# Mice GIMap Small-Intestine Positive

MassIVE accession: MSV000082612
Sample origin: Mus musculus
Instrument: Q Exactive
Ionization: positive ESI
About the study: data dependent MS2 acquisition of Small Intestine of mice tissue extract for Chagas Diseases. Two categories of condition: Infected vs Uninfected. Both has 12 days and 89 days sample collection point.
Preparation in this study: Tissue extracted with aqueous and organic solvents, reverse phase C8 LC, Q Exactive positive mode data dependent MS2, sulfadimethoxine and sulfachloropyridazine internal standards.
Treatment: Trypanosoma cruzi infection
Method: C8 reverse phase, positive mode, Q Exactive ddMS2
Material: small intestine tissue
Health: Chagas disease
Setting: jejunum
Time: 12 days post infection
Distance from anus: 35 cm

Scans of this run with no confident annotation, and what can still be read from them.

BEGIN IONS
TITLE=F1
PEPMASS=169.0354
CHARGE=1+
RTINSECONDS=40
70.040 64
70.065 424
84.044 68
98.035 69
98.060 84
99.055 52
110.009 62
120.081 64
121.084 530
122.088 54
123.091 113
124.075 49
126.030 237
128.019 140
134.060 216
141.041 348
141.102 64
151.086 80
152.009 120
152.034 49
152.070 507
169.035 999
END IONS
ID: Best ion formula, uncertain: C5H5N4O3+.

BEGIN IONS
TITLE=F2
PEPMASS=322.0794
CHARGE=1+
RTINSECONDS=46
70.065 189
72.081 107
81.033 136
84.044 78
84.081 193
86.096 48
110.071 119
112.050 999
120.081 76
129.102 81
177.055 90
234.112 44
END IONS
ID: Ranked ion formulas (unconfirmed): C10H17N3O7P+ (91% of fragment height). Fragments with one fitting formula: 129.102 C6H13N2O+, 120.081 C8H10N+, 112.050 C4H6N3O+, 110.071 C5H8N3+, 84.081 C5H10N+, 84.044 C4H6NO+, 81.033 C5H5O+, 72.081 C4H10N+, 70.065 C4H8N+.

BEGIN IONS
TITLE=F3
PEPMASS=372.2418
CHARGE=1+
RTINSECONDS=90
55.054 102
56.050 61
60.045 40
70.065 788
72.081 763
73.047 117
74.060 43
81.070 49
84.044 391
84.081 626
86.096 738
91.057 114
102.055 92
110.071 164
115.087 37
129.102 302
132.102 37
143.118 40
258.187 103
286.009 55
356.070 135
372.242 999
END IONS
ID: Ranked ion formulas (unconfirmed): C17H34N5O2S+ (89% of fragment height). Fragments with one fitting formula: 143.118 C7H15N2O+, 129.102 C6H13N2O+, 110.071 C5H8N3+, 102.055 C4H8NO2+, 86.096 C5H12N+, 84.081 C5H10N+, 84.044 C4H6NO+, 81.070 C6H9+, 74.060 C3H8NO+, 72.081 C4H10N+, 70.065 C4H8N+, 60.045 C2H6NO+, 56.050 C3H6N+, 55.054 C4H7+.

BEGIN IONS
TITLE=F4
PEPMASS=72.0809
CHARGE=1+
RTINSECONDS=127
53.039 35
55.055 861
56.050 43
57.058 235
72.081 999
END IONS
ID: The ion is C4H10N+.
Peak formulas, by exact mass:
- 72.081: precursor
- 56.050: C3H6N+
- 55.055: C4H7+

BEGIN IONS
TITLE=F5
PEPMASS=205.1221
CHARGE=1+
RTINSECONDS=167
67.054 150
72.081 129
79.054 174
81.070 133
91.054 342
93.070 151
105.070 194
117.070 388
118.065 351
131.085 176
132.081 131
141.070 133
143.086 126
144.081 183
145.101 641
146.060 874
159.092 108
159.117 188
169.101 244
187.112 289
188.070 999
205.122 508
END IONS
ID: The ion is C13H17O2+.
Peak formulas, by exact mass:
- 205.122: precursor
- 187.112: C13H15O+
- 169.101: C13H13+
- 159.117: C12H15+
- 145.101: C11H13+
- 143.086: C11H11+
- 141.070: C11H9+
- 131.085: C10H11+
- 117.070: C9H9+
- 105.070: C8H9+
- 93.070: C7H9+
- 91.054: C7H7+
- 81.070: C6H9+
- 79.054: C6H7+
- 67.054: C5H7+

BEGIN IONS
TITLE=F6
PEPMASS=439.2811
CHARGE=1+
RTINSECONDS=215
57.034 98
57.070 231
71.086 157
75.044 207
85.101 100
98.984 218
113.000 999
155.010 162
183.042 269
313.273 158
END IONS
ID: Tentatively CCCCCCCCCCCCCCCC(=O)OCC(O)COP(=O)(O)OCC or a related isomer (C21H43O7P, [M+H]+). Class: Glycerophospholipids.
Peak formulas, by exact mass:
- 313.273: C19H37O3+
- 183.042: C5H12O5P+
- 155.010: C3H8O5P+
- 113.000: CH6O4P+
- 98.984: H4O4P+
- 85.101: C6H13+
- 75.044: C3H7O2+
- 71.086: C5H11+
- 57.070: C4H9+
- 57.034: C3H5O+
Structure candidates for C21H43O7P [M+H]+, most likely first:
- CCCCCCCCCCCCCCCC(=O)OCC(O)COP(=O)(O)OCC 44%
- CCCCCCCCCCCCCCCC(=O)OCC(O)COP(=O)(OC)OC 16%
- none of these 40%

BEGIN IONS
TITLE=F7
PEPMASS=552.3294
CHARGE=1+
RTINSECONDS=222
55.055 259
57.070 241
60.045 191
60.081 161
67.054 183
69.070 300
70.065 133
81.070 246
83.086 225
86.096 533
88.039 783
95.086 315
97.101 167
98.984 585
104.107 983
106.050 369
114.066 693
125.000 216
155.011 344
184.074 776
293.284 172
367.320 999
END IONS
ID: Ion C26H51NO9P+, likely [M+H]+ of C26H50NO9P; structure open.
Peak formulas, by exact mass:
- 367.320: C23H43O3+
- 293.284: C20H37O+
- 184.074: C5H15NO4P+
- 155.011: C3H8O5P+
- 125.000: C2H6O4P+
- 106.050: C3H8NO3+
- 104.107: C5H14NO+
- 98.984: H4O4P+
- 97.101: C7H13+
- 95.086: C7H11+
- 88.039: C3H6NO2+
- 86.096: C5H12N+
- 83.086: C6H11+
- 81.070: C6H9+
- 70.065: C4H8N+
- 69.070: C5H9+
- 67.054: C5H7+
- 60.081: C3H10N+
- 60.045: C2H6NO+
- 57.070: C4H9+
- 55.055: C4H7+

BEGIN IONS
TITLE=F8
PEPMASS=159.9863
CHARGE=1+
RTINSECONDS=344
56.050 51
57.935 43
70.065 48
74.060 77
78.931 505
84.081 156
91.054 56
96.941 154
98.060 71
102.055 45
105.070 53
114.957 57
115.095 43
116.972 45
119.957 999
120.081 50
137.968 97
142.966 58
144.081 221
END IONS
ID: No confident match or formula.
